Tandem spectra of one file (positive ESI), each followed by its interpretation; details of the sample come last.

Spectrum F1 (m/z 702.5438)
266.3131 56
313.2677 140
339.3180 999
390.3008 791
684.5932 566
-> Ion formula probably C39H77NO7P+. A better scan would help confirm this. Eluted at 22.1 min.

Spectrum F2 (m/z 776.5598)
184.0460 42
294.2930 31
385.2869 394 C22H42O3P+
392.2850 999
392.9139 29
635.4394 31
758.5667 125
-> Ion formula probably C45H79NO7P+. A better scan would help confirm this. (p = 0.76). Eluted at 22.0 min.

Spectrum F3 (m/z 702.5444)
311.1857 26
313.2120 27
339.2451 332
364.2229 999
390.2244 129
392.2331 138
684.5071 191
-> Ion formula probably C39H77NO7P+. A better scan would help confirm this. Eluted at 22.3 min.

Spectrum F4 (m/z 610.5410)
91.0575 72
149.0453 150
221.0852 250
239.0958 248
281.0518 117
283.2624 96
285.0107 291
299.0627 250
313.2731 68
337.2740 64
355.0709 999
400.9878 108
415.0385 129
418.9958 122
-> No formula scored well. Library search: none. Eluted at 22.7 min.

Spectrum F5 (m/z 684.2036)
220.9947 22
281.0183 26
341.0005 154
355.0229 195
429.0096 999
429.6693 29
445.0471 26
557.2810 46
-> Reads as siloxane background ion. A better scan would help confirm this. (p = 0.93). Eluted at 22.4 min.

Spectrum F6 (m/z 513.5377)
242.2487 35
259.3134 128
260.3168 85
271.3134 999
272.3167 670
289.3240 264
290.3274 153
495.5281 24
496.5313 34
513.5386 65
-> Reads as inorganic or metal-containing ion. A better scan would help confirm this. (p = 0.78). Eluted at 20.3 min.

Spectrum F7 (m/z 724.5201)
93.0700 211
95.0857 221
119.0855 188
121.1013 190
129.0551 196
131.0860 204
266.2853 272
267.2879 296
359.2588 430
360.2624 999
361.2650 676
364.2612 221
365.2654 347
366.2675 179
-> Ion formula probably C41H73NO7P+. Class: Glycerophospholipids. What was isolated is the M+2 isotope of that ion. (p = 0.90). Eluted at 19.4 min.

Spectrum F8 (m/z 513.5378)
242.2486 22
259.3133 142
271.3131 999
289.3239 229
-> Reads as inorganic or metal-containing ion. A better scan would help confirm this. (p = 0.78). Eluted at 20.1 min.

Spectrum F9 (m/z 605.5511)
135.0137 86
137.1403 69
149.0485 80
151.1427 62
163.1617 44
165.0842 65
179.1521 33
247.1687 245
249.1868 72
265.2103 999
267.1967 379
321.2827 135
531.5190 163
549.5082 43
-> Ion formula probably C39H73O4+. A better scan would help confirm this. Much of the strong signal is not assigned to this ion. Eluted at 19.5 min.

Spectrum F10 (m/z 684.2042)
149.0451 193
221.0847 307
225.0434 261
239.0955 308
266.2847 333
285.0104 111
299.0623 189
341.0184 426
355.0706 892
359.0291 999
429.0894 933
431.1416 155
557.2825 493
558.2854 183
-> Reads as siloxane background ion. (p = 0.95). Eluted at 22.1 min.

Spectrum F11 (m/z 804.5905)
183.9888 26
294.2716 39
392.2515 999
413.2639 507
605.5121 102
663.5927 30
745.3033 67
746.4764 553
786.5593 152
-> Composition C47H83NO7P+; not identified further. A better scan would help confirm this. Eluted at 22.7 min.

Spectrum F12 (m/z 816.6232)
184.0848 69 C4H15N3O3P+
631.6030 999 C42H79O3+
675.5012 520
758.5723 660 C42H81NO8P+ (C2H6N2 lost)
798.7493 31
-> Ion formula probably C44H87N3O8P+. Another ion of the same compound would help confirm this. (p = 0.66). Eluted at 19.6 min.

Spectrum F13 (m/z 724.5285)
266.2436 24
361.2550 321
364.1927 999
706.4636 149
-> Ion formula probably C41H75NO7P+. Eluted at 20.7 min.

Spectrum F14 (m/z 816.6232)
95.0851 97 C7H11+
138.1838 54
184.0741 999 C5H15NO4P+
256.8456 65
262.7939 53
397.0858 62
542.2245 56
631.5688 322
663.0195 60
675.5295 112
686.3480 57
-> Ion formula probably C44H87N3O8P+. Another ion of the same compound would help confirm this. (p = 0.87). Eluted at 19.6 min.

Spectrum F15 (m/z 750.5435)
361.2089 205
364.1860 47
387.2711 22
390.2646 999 C23H36NO4+
392.2345 36
732.5051 106
-> Likely the lipid PE 38:4 (C43H78NO8P, [M+H-H2O]+). (p = 0.72). Eluted at 21.0 min.

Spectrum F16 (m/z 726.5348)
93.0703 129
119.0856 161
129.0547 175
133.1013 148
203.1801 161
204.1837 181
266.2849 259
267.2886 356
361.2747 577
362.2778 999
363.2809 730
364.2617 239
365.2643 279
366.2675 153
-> Composition C41H75NO7P+; not identified further. Class: Glycerophospholipids. What was isolated is the M+2 isotope of that ion. (p = 0.91). Eluted at 20.6 min.

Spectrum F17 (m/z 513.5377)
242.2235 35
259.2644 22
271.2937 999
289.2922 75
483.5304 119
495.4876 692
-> Reads as inorganic or metal-containing ion. A better scan would help confirm this. (p = 0.78). Eluted at 20.3 min.

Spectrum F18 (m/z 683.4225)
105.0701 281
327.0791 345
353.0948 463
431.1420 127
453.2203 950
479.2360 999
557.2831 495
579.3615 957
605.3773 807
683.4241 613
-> Mass differences fit C6H6 to 605.3773. Low-mass fragments fit 105.0701 C8H9+. Formula candidates: C34H59N4O10+, score 0.37. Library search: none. Eluted at 21.6 min.

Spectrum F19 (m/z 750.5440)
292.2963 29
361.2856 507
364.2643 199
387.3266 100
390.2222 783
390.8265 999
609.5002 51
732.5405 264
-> Ion formula probably C43H77NO7P+. Eluted at 20.7 min.

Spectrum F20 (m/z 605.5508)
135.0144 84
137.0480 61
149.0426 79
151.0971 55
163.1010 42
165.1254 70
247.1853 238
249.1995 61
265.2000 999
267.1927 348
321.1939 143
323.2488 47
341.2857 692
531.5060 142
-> Composition C39H73O4+; not identified further. A better scan would help confirm this. Much of the strong signal is not assigned to this ion. Eluted at 19.7 min.

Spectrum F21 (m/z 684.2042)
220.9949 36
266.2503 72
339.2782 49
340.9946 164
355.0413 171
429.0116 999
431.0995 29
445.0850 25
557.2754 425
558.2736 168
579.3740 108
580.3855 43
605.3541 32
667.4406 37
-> Reads as siloxane background ion. A better scan would help confirm this. (p = 0.93). Eluted at 22.1 min.

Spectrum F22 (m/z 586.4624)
131.0862 124 C10H11+
133.1016 133 C10H13+
146.1055 62
159.1172 57 C12H15+
171.8687 64
173.1332 999 C13H17+
185.1330 111 C14H17+
260.2264 57
269.2278 145 C20H29+
326.8592 81
329.2318 58
431.0358 62
444.1432 64
564.8336 56
-> Tentatively Lutein, CC(C=CC=C(C)C=CC1=C(C)CC(O)CC1(C)C)=CC=CC=C(C)C=CC=C(C)C=CC1C(C)=CC(O)CC1(C)C or a related isomer (C40H56O2, [M+NH4]+). Class: Prenol lipids. (p = 0.57). Eluted at 22.6 min.
Candidates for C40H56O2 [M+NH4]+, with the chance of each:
- Lutein, CC(C=CC=C(C)C=CC1=C(C)CC(O)CC1(C)C)=CC=CC=C(C)C=CC=C(C)C=CC1C(C)=CC(O)CC1(C)C 33%
- Lactucaxanthin, CC(C=CC=C(C)C=CC1C(C)=CC(O)CC1(C)C)=CC=CC=C(C)C=CC=C(C)C=CC1C(C)=CC(O)CC1(C)C 3%
- other 64%

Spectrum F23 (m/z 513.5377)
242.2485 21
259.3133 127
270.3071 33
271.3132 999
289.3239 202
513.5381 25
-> Reads as inorganic or metal-containing ion. A better scan would help confirm this. (p = 0.78). Eluted at 20.3 min.

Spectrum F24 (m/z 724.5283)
266.1932 23
361.2390 330 C22H33O4+
364.2036 999 C20H31NO3P+
600.4741 39
706.5115 162
-> Composition C41H75NO7P+; not identified further. Class: Glycerophospholipids. A better scan would help confirm this. (p = 0.98). Eluted at 20.9 min.

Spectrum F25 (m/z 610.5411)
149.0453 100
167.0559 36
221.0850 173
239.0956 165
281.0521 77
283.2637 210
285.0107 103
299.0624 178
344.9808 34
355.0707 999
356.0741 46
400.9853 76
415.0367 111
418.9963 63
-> Reads as siloxane background ion. (p = 0.95). Eluted at 22.6 min.

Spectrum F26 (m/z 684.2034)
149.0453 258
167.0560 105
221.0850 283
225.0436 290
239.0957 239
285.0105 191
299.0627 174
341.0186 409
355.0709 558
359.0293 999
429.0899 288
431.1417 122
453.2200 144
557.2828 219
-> Reads as siloxane background ion. (p = 0.95). Eluted at 22.0 min.

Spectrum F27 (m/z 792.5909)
184.0383 999 C4H11NO5P+
264.2327 25
506.3760 26
526.3635 100
552.3502 32
607.5909 48
612.6147 41
651.5594 107
-> Ion formula probably C46H83NO7P+. A better scan would help confirm this. (p = 0.72). Eluted at 20.2 min.

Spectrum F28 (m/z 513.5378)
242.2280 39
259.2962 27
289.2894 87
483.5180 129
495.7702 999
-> Reads as inorganic or metal-containing ion. (p = 0.65). Eluted at 20.1 min.

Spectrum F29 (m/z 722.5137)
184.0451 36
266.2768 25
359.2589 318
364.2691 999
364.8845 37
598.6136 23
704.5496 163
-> Ion formula probably C41H73NO7P+. Eluted at 19.5 min.

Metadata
Sample origin: Homo sapiens
Instrument: LTQ Orbitrap Velos
Strain: HEK293T-ACE2
Treatment: SARS-CoV-2 infection (USA-WA1/2020)
Material: cells
Title: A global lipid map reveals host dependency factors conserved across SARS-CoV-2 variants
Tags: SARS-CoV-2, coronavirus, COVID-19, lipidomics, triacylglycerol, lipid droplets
